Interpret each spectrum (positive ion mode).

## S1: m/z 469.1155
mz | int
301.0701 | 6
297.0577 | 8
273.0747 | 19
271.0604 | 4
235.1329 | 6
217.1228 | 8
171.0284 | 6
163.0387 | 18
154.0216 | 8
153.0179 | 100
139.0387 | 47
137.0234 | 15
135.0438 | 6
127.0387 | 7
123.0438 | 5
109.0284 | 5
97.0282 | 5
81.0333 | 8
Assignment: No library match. No confident formula. Fragments with one fitting formula: 139.0387 C7H7O3+, 127.0387 C6H7O3+, 123.0438 C7H7O2+, 97.0282 C5H5O2+, 81.0333 C5H5O+. Observed at 517 s.

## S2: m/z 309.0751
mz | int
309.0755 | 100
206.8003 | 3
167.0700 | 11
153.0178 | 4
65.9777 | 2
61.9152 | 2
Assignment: Tentative composition C18H13O5+. Observed at 517 s.

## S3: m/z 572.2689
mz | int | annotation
355.1518 | 5 | 
249.1119 | 11 | C14H17O4+
237.1126 | 5 | C13H17O4+
233.1166 | 8 | C14H17O3+
193.0859 | 34 | C11H13O3+
181.0854 | 11 | C10H13O3+
179.0700 | 5 | C10H11O3+
167.0701 | 100 | C9H11O3+
163.0752 | 20 | C10H11O2+
161.0594 | 6 | C10H9O2+
Assignment: [M+NH4]+ of C27H38O12; a weak lead is Ssioriside, COc1cc(CC(CO)C(COC2OCC(O)C(O)C2O)Cc2cc(OC)c(O)c(OC)c2)cc(OC)c1O or something close to it. Estimated probability 0.67. Observed at 521 s.
Ranked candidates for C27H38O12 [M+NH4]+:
67% Ssioriside, COc1cc(CC(CO)C(COC2OCC(O)C(O)C2O)Cc2cc(OC)c(O)c(OC)c2)cc(OC)c1O
33% other

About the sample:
Organisms in the study include: Aspergillaceae sp., Meruliaceae sp.
Instrument: Q Exactive Plus
Study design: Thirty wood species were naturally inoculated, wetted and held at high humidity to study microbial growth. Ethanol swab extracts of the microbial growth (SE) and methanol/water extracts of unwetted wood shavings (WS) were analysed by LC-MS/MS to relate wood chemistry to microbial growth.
Extract: 50/50 methanol/water
Material: unwetted wood shavings
Dataset: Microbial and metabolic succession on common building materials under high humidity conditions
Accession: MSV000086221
